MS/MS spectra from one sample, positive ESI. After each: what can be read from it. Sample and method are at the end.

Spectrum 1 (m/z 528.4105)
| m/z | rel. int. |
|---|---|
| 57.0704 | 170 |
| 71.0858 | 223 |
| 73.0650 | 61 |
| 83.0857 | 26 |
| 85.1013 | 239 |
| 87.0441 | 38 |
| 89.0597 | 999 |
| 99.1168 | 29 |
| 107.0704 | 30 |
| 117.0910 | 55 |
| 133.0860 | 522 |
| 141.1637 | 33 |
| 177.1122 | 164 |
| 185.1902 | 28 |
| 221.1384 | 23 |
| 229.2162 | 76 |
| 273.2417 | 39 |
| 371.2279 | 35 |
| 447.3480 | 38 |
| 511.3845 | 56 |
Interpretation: [M+NH4]+ of C26H54O9; probably CCCCCCCCCCOCCOCCOCCOCCOCCOCCOCCOCCO or a near isomer. Class: Organooxygen compounds. Retention time: 6.3 min.
Candidates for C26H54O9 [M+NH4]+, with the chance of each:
  CCCCCCCCCCOCCOCCOCCOCCOCCOCCOCCOCCO 0.71
  something else 0.29
Peak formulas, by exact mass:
  m/z 511.3845 C26H55O9+ (NH3 lost)
  m/z 229.2162 C14H29O2+
  m/z 177.1122 C8H17O4+
  m/z 133.0860 C6H13O3+
  m/z 117.0910 C6H13O2+
  m/z 89.0597 C4H9O2+
  m/z 85.1013 C6H13+
  m/z 73.0650 C4H9O+
  m/z 71.0858 C5H11+
  m/z 57.0704 C4H9+

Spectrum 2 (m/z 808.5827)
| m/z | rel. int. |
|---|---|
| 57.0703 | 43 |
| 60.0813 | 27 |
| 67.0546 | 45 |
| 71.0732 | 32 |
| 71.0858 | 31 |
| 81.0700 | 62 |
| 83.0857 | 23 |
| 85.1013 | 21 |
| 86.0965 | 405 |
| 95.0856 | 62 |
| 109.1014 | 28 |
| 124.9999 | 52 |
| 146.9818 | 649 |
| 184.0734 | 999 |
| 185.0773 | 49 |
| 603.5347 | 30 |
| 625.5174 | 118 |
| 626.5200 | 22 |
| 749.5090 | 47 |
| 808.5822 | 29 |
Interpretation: Ion formula probably C44H84NNaO8P+. Retention time: 6.3 min.
Peak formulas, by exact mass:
  m/z 808.5822 precursor
  m/z 749.5090 C41H75NaO8P+ (C3H9N lost)
  m/z 146.9818 C2H5NaO4P+
  m/z 95.0856 C7H11+
  m/z 86.0965 C5H12N+
  m/z 81.0700 C6H9+
  m/z 67.0546 C5H7+
  m/z 57.0703 C4H9+

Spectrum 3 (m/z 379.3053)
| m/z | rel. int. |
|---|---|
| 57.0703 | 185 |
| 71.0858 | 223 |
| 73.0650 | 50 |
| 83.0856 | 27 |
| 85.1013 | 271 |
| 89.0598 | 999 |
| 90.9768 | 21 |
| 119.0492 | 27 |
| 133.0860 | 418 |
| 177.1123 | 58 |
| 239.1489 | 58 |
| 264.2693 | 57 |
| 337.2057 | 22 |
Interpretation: [M+H]+ of C20H42O6; a weak lead is 2-[2-[2-[2-(2-decoxyethoxy)ethoxy]ethoxy]ethoxy]ethanol, CCCCCCCCCCOCCOCCOCCOCCOCCO or something close to it. Retention time: 6.4 min.
Candidates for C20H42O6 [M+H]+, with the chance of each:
  2-[2-[2-[2-(2-decoxyethoxy)ethoxy]ethoxy]ethoxy]ethanol, CCCCCCCCCCOCCOCCOCCOCCOCCO 0.62
  CCCCCCC(C)CCOCCOCCOCCOCCOCCO 0.03
  something else 0.35
Peak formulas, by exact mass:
  m/z 239.1489 C10H23O6+ (C10H20 lost)
  m/z 177.1123 C8H17O4+
  m/z 133.0860 C6H13O3+
  m/z 89.0598 C4H9O2+
  m/z 85.1013 C6H13+
  m/z 73.0650 C4H9O+
  m/z 71.0858 C5H11+
  m/z 57.0703 C4H9+

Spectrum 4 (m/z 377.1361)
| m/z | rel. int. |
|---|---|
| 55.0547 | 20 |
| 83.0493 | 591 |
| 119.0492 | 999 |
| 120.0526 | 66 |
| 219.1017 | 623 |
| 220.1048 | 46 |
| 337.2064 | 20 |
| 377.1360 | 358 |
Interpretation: Ion formula probably C21H22NaO5+. Retention time: 6.4 min.
Peak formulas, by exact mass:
  m/z 377.1360 precursor
  m/z 219.1017 C13H15O3+ (C8H7NaO2 lost)
  m/z 119.0492 C8H7O+
  m/z 83.0493 C5H7O+

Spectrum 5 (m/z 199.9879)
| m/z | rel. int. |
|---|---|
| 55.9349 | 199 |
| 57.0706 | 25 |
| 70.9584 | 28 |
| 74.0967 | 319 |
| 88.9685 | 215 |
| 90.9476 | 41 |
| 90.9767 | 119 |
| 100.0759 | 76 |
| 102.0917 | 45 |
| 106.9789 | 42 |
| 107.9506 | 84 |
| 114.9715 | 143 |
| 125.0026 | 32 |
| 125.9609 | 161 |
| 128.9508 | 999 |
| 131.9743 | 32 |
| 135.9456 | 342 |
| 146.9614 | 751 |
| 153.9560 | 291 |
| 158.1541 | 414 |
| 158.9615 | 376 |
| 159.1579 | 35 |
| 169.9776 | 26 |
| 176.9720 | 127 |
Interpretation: Likely inorganic or metal-containing ion. Retention time: 6.4 min.

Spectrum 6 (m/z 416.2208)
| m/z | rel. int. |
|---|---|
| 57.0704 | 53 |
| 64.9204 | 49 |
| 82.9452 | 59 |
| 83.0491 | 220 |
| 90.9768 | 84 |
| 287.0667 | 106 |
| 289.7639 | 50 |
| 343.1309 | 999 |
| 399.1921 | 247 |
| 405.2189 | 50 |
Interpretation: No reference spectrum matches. Tentative formulas, best first: C20H35NO6P+, score 0.19. Low-mass fragments fit 83.0491 C5H7O+, 57.0704 C4H9+. Retention time: 6.4 min.

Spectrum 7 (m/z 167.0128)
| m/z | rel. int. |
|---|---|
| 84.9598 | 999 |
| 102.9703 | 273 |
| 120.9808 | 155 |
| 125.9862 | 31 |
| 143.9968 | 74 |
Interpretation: Likely inorganic or metal-containing ion. Retention time: 6.4 min.

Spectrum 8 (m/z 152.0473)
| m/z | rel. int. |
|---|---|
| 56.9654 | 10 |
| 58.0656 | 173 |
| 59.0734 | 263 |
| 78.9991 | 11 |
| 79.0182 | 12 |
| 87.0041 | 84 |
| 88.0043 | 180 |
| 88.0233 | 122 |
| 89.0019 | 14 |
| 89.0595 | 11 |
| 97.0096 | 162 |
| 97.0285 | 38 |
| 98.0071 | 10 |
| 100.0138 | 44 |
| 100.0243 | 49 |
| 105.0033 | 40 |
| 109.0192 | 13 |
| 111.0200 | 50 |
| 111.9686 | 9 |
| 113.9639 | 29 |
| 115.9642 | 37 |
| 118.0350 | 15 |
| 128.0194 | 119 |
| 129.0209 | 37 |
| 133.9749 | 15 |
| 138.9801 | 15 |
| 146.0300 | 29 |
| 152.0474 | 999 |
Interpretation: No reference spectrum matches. No formula scored well. Low-mass fragments fit 97.0285 C5H5O2+, 58.0656 C3H8N+. Retention time: 6.4 min.

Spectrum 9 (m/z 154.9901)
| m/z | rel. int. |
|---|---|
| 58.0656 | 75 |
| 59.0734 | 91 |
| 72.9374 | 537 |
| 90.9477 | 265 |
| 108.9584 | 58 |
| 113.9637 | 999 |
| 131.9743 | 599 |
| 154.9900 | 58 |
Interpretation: Likely inorganic or metal-containing ion. Retention time: 6.4 min.

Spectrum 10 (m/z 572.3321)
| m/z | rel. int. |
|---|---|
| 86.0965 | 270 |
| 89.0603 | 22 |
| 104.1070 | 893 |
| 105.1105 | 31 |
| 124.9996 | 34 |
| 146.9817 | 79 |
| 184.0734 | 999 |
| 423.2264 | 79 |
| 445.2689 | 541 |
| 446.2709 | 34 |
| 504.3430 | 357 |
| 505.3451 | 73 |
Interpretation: Ion formula probably C27H52NNaO8P+. This ion alone may not settle the call. Retention time: 6.4 min.
Peak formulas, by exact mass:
  m/z 445.2689 C21H43NaO6P+ (C6H9NO2 lost)
  m/z 423.2264 C21H37NaO5P+ (C6H15NO3 lost)
  m/z 146.9817 C2H5NaO4P+
  m/z 104.1070 C5H14NO+
  m/z 86.0965 C5H12N+

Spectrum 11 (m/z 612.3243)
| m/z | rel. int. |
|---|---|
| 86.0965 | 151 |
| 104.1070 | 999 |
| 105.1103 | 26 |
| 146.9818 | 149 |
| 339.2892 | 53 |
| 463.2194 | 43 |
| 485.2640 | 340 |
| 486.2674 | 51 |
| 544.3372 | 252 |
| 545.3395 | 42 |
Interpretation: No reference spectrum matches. No formula scored well. Low-mass fragments fit 104.1070 C5H14NO+, 86.0965 C5H12N+. Often a marker: 104.1070 (choline), 86.0965 (leucine or isoleucine immonium); isomers are possible. Retention time: 6.4 min.

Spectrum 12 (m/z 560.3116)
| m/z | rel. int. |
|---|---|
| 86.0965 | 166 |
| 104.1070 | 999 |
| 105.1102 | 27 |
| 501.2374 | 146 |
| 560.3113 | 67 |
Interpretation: Likely the lipid LPC 18:1 (C26H52NO7P, [M+K]+). Retention time: 6.4 min.
Peak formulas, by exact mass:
  m/z 560.3113 precursor
  m/z 501.2374 C23H43KO7P+ (C3H9N lost)
  m/z 104.1070 C5H14NO+
  m/z 86.0965 C5H12N+

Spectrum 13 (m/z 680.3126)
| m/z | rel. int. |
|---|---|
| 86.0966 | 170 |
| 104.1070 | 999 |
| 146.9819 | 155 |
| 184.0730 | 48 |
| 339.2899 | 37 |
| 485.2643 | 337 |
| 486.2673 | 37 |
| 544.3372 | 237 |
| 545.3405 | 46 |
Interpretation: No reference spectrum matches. No formula scored well. Low-mass fragments fit 104.1070 C5H14NO+, 86.0966 C5H12N+. Often a marker: 104.1070 (choline); isomers are possible. Retention time: 6.4 min.

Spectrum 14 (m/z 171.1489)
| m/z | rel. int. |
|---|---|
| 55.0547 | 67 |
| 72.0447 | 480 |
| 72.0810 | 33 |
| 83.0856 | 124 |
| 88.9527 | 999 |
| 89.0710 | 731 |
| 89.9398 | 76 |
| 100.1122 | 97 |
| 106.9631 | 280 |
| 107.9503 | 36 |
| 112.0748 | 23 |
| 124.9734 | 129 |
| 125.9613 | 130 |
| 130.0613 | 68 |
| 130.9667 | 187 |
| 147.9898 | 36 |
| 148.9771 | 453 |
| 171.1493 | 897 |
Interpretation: Ion C9H19N2O+, likely [M+H]+ of C9H18N2O; structure open. Retention time: 6.5 min.

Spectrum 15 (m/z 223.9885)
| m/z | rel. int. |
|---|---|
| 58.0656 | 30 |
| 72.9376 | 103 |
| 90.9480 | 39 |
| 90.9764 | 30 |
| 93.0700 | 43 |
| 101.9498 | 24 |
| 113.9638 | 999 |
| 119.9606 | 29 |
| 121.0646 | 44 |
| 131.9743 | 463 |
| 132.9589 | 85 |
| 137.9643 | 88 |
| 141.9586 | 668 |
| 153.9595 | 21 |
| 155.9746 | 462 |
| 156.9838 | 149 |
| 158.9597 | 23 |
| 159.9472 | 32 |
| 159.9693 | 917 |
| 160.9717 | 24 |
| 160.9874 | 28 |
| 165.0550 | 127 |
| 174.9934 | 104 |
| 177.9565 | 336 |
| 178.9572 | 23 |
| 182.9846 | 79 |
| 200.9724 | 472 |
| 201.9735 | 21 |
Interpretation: Likely inorganic or metal-containing ion. Retention time: 6.5 min.
